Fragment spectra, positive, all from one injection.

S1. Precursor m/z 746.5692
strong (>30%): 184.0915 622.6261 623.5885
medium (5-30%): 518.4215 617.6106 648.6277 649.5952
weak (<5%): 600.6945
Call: Best ion formula, uncertain: C41H81NO8P+. A better scan would help confirm this. Much of the strong signal is not assigned to this ion. Retention 3148 s.

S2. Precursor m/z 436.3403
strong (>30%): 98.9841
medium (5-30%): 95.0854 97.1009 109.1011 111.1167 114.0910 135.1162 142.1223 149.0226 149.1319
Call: Best ion formula, uncertain: C26H46NO4+. A better scan would help confirm this. Retention 3214 s.

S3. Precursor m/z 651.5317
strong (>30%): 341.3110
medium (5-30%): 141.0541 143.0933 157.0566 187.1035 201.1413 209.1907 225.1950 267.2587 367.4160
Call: Ion formula C43H71O4+; adduct and structure open. A better scan would help confirm this. Much of the strong signal is not assigned to this ion. Retention 3226 s.

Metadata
Species: Mus musculus
Acquired on: LTQ Orbitrap Velos
Material: brain cortex
Strain: C57BL/6J
Extract: MPLEx chloroform/methanol, lipid phase
Time: 1 days
Method: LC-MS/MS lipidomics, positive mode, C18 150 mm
Treatment: mock (PBS)
Project: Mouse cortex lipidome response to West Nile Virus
Keywords: omics, lipidomics, WNV
MassIVE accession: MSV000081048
